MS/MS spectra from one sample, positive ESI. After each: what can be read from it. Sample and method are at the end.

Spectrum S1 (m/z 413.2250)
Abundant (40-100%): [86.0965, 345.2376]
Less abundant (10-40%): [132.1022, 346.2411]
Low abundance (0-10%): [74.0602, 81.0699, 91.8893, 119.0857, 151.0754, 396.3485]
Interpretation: Low-mass fragments fit 132.1022 C6H14NO2+, 119.0857 C9H11+, 86.0965 C5H12N+, 74.0602 C3H8NO+. Possible markers: 86.0965 (leucine or isoleucine immonium). No formula scored well. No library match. It comes off at 6.0 min.

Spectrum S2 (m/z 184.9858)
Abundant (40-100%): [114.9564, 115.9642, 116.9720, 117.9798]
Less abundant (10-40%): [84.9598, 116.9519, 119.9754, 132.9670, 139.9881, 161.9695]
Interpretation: Likely inorganic or metal-containing ion. This scan alone may not settle the call. Confidence 0.78. It comes off at 5.8 min.

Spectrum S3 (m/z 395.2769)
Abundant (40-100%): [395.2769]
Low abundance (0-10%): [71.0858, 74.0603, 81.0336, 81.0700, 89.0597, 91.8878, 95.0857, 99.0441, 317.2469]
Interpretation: Ion formula C21H40NaO5+; adduct and structure open. Class: Glycerolipids. Another ion of the same compound would help confirm this. Confidence 0.92. It comes off at 5.7 min.

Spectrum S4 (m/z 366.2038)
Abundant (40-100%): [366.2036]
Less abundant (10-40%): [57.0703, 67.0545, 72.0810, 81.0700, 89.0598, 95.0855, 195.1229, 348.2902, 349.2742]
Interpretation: Ion formula C21H29NNaO3+; adduct and structure open. Class: Benzodioxoles. Another ion of the same compound would help confirm this. Confidence 0.98. It comes off at 5.7 min.

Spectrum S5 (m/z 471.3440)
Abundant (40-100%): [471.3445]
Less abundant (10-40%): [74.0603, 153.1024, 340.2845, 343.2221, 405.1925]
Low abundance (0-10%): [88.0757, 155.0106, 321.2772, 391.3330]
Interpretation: Low-mass fragments fit 153.1024 C8H13N2O+, 88.0757 C4H10NO+, 74.0603 C3H8NO+. No formula scored well. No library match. It comes off at 6.2 min.

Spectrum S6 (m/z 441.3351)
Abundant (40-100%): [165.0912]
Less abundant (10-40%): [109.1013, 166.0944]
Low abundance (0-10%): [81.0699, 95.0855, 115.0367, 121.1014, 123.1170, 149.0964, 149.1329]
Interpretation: Tentative composition C29H45O3+. Class: Prenol lipids. This scan alone may not settle the call. Confidence 0.73. It comes off at 5.9 min.
Ranked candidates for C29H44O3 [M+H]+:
- 0.08 13'-hydroxy-alpha-tocotrienol, CC(=CCCC(C)=CCCC(C)=CCCC1(C)CCc2c(C)c(O)c(C)c(C)c2O1)CO
- 0.03 CC(C)=CCC(=O)C(C)CCCC(C)=CCCC1(C)CCc2c(C)c(O)c(C)c(C)c2O1 (in silico)
- 0.03 CC(=CCCC(C)=CCCC(C)CCc1c(C)c(O)c(C)c(C)c1O)CCC=C1COC1
- 0.86 not listed

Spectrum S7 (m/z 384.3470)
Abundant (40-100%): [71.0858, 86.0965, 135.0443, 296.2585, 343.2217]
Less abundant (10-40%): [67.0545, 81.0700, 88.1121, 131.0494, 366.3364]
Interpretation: Losses from the precursor: H2O to 366.3364. C23H46NO3+; most likely C23H45NO3 as [M+H]+. No structure assigned. Class: Fatty Acyls. Confidence 0.95. It comes off at 6.1 min.
Ranked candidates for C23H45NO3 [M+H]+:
- 0.31 18-oxo-18-(pentylamino)octadecanoic acid, CCCCCNC(=O)CCCCCCCCCCCCCCCCC(=O)O
- 0.05 CCC(C)CNC(=O)CCCCCCCCCCCCCCCCC(=O)O (in silico)
- 0.64 not listed

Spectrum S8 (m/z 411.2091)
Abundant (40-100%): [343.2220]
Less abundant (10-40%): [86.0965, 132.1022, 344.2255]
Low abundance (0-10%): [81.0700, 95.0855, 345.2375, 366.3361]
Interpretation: Low-mass fragments fit 132.1022 C6H14NO2+, 86.0965 C5H12N+. Possible markers: 86.0965 (leucine or isoleucine immonium). No formula scored well. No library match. It comes off at 6.1 min.

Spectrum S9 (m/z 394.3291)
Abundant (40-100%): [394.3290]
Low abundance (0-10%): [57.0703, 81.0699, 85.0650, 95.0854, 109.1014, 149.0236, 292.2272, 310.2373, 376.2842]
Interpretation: Tentative composition C22H45NNaO3+. Another ion of the same compound would help confirm this. It comes off at 5.6 min.

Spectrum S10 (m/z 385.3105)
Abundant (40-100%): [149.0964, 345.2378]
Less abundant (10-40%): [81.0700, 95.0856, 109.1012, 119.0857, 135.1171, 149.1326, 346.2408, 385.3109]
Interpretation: Ion formula C26H41O2+; adduct and structure open. Class: Steroids and steroid derivatives. Confidence 0.96. It comes off at 6.0 min.

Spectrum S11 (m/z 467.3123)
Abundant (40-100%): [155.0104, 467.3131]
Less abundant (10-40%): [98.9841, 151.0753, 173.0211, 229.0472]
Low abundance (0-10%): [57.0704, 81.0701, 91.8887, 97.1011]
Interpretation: A weak lead: LPA 20:0, C23H47O7P, [M+H]+. Confidence 0.56. It comes off at 5.9 min.

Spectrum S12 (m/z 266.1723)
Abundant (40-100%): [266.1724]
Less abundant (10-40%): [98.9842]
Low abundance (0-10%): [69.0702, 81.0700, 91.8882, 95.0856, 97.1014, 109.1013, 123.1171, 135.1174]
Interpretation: C13H25NNaO3+; most likely C13H25NO3 as [M+Na]+. No structure assigned. Class: Fatty Acyls. Another ion of the same compound would help confirm this. Confidence 0.88. It comes off at 5.8 min.

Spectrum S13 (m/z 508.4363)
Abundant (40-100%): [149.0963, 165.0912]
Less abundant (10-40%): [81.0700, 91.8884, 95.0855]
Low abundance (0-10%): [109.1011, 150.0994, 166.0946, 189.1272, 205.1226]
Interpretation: Tentative composition C31H58NO4+. This scan alone may not settle the call. Confidence 0.81. It comes off at 5.9 min.

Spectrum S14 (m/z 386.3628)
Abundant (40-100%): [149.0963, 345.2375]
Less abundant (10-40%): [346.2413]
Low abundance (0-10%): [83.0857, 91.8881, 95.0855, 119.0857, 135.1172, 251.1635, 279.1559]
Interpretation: Low-mass fragments fit 149.0963 C10H13O+, 119.0857 C9H11+. No formula scored well. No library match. It comes off at 6.0 min.

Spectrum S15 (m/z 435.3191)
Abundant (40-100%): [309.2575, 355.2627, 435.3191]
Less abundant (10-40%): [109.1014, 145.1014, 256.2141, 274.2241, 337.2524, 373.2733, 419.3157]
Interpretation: Low-mass fragments fit 145.1014 C11H13+, 109.1014 C8H13+. No formula scored well. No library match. It comes off at 5.7 min.

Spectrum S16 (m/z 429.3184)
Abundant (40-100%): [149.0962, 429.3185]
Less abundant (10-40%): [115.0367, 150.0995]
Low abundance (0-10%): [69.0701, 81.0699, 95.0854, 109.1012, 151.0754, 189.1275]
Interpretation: C22H46NaO6+; most likely C22H46O6 as [M+Na]+. No structure assigned. Confidence 0.72. It comes off at 5.7 min.

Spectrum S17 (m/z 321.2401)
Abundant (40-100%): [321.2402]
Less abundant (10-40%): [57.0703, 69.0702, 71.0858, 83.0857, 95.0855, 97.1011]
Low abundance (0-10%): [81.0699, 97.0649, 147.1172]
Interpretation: C18H34NaO3+; most likely C18H34O3 as [M+Na]+. No structure assigned. Class: Fatty Acyls. Another ion of the same compound would help confirm this. Confidence 0.77. It comes off at 6.0 min.

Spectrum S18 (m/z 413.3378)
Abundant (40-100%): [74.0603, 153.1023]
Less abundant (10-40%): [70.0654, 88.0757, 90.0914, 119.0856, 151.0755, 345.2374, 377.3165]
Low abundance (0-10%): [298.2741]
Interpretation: Losses from the precursor: 2 H2O to 377.3165. Low-mass fragments fit 153.1023 C8H13N2O+, 119.0856 C9H11+, 88.0757 C4H10NO+, 74.0603 C3H8NO+, 70.0654 C4H8N+. Tentative formulas, best first: C23H45N2O4+ (score 0.60, explains 95%). Top candidate: [M+H]+ of C23H44N2O4. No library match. It comes off at 5.8 min.

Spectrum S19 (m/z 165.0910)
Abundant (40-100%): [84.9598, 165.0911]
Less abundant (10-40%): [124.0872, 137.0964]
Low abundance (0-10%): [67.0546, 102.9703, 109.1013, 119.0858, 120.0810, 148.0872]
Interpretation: Losses from the precursor: CO to 137.0964, CH2O2 to 119.0858. Low-mass fragments fit 137.0964 C9H13O+, 124.0872 C6H10N3+, 120.0810 C8H10N+, 109.1013 C8H13+, 67.0546 C5H7+. Possible markers: 120.0810 (phenylalanine immonium). No formula scored well. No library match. It comes off at 6.1 min.

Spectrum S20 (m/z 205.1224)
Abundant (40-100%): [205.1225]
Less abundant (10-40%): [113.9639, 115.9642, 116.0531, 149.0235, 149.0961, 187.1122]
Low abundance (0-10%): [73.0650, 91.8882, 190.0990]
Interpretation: Losses from the precursor: H2O to 187.1122. C13H17O2+; most likely C13H16O2 as [M+H]+. No structure assigned. Confidence 0.86. It comes off at 6.0 min.
Ranked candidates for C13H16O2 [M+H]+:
- 0.41 2,5,7,8-tetramethyl-2H-chromen-6-ol, Cc1c(C)c2c(c(C)c1O)C=CC(C)O2
- 0.06 5-methoxy-2,6,7-trimethyl-2,3-dihydroinden-1-one, COc1cc2c(c(C)c1C)C(=O)C(C)C2
- 0.53 not listed

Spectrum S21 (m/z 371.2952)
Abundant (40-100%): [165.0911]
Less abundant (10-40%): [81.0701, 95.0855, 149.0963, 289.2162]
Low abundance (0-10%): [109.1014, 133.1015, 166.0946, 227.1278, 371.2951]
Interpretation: Low-mass fragments fit 149.0963 C10H13O+, 133.1015 C10H13+, 109.1014 C8H13+, 95.0855 C7H11+, 81.0701 C6H9+. Tentative formulas, best first: C25H39O2+ (score 0.48, explains 79%). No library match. It comes off at 6.0 min.

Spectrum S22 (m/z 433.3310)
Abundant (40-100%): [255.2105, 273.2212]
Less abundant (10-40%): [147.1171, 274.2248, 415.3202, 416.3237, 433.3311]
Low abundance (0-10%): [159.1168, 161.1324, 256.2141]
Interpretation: Losses from the precursor: H2O to 415.3202. Fragment formulas: 415.3202 C27H43O3+, 273.2212 C19H29O+, 255.2105 C19H27+, 147.1171 C11H15+. Tentatively Barbourgenin, CC1C2C(CC3C4CCC5CC(O)CCC5(C)C4CCC32C)OC12CCC(CO)CO2 or a related isomer (C27H44O4, [M+H]+). Confidence 0.50. It comes off at 5.8 min.

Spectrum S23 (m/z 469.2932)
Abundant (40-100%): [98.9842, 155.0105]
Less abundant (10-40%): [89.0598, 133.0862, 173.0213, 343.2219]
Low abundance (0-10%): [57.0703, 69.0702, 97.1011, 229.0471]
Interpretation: Likely the lipid LPG O-16:1 (C22H45O8P, [M+H]+). Confidence 0.90. It comes off at 6.1 min.

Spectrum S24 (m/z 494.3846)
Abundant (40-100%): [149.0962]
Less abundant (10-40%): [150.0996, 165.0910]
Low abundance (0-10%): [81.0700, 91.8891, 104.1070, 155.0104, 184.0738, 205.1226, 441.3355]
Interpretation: C29H52NO5+; most likely C29H48O5 as [M+NH4]+. No structure assigned. Confidence 0.86. It comes off at 5.6 min.

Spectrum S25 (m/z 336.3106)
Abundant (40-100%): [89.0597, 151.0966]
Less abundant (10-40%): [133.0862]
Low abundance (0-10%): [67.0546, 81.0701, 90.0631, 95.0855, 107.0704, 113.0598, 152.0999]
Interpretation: Tentatively Triethylene Glycol Monododecyl Ether, CCCCCCCCCCCCOCCOCCOCCO or a related isomer (C18H38O4, [M+NH4]+). Class: Organooxygen compounds. Confidence 0.50. It comes off at 6.0 min.
Ranked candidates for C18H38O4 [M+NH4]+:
- 0.50 Triethylene Glycol Monododecyl Ether, CCCCCCCCCCCCOCCOCCOCCO
- 0.50 not listed

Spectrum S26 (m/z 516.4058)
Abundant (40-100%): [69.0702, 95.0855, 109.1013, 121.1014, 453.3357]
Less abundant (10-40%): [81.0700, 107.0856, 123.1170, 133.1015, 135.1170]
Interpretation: Main product ions: 121.1014 C9H13+, 109.1013 C8H13+, 69.0702 C5H9+. C32H54NO4+; most likely C32H50O4 as [M+NH4]+. No structure assigned. Confidence 0.84. It comes off at 5.7 min.

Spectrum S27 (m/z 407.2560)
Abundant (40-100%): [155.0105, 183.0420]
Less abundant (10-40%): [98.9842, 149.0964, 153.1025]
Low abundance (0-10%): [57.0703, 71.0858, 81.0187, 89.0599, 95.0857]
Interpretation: Tentative formulas, best first: C20H40O6P+ (score 0.67, explains 89%). Top candidate: [M+H]+ of C20H39O6P. Assuming C20H40O6P+: peaks explained: 183.0420 C5H12O5P+, 155.0105 C3H8O5P+. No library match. It comes off at 6.1 min.

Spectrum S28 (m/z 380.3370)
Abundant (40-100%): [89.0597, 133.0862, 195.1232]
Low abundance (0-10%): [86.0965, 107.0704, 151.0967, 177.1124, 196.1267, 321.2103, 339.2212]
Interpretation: Tentatively 3,6,9,12-Tetraoxatetracosan-1-ol, CCCCCCCCCCCCOCCOCCOCCOCCO or a related isomer (C20H42O5, [M+NH4]+). Class: Organooxygen compounds. Confidence 0.69. It comes off at 6.0 min.
Ranked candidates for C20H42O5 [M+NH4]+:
- 0.69 3,6,9,12-Tetraoxatetracosan-1-ol, CCCCCCCCCCCCOCCOCCOCCOCCO
- 0.09 2-[2-[2-(2-dodecan-2-yloxyethoxy)ethoxy]ethoxy]ethanol, CCCCCCCCCCC(C)OCCOCCOCCOCCO
- 0.06 2-[2-[2-(2-dodecan-3-yloxyethoxy)ethoxy]ethoxy]ethanol, CCCCCCCCCC(CC)OCCOCCOCCOCCO
- 0.16 not listed

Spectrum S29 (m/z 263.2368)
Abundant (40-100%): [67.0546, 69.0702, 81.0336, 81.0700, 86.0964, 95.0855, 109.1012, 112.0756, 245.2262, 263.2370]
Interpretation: Losses from the precursor: H2O to 245.2262. Low-mass fragments fit 109.1012 C8H13+, 95.0855 C7H11+, 81.0700 C6H9+, 69.0702 C5H9+, 67.0546 C5H7+. No formula scored well. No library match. It comes off at 6.1 min.

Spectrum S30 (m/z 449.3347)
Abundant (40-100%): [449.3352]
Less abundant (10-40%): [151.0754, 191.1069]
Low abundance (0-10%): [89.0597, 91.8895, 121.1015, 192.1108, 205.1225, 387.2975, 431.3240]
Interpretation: Losses from the precursor: H2O to 431.3240. Low-mass fragments fit 121.1015 C9H13+, 89.0597 C4H9O2+. Possible markers: 89.0597 (polyethylene glycol unit). No formula scored well. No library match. It comes off at 6.2 min.

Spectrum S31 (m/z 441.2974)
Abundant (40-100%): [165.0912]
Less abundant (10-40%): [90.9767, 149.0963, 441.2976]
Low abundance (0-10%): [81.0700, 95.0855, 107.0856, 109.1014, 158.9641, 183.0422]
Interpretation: Main product ions: 165.0912 C10H13O2+, 149.0963 C10H13O+. Tentative composition C26H42NaO4+. Confidence 0.51. It comes off at 6.2 min.
Ranked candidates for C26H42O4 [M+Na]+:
- 0.29 11'-Carboxy-alpha-chromanol, Cc1c(C)c2c(c(C)c1O)CCC(C)(CCCC(C)CCCC(C)CCC(=O)O)O2
- 0.11 Cc1c(C)c2c(c(C)c1OCOCO)CCC(C)(C=CCC(C)CCCC(C)C)O2
- 0.60 not listed

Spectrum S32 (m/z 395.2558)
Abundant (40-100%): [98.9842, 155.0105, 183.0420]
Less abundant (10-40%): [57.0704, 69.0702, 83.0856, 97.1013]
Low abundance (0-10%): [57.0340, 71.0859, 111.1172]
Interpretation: A weak lead: LPA O-16:1, C19H39O6P, [M+H]+. Confidence 0.56. It comes off at 6.1 min.

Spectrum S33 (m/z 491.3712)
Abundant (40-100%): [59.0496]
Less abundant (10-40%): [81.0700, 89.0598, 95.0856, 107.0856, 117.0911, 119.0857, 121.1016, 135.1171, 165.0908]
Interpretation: Low-mass fragments fit 117.0911 C6H13O2+, 95.0856 C7H11+, 89.0598 C4H9O2+, 81.0700 C6H9+, 59.0496 C3H7O+. Possible markers: 89.0598 (polyethylene glycol unit). Tentative formulas, best first: C30H51O5+ (score 0.47, explains 100%). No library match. It comes off at 5.8 min.

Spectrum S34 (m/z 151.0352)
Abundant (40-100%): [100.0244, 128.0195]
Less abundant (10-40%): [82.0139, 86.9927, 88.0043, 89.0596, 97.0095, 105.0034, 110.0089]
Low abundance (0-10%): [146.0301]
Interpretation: Probably not a sample metabolite as such: magnesium adduct ion, MgC5H7N2O2+. Confidence 0.79. It comes off at 6.1 min.

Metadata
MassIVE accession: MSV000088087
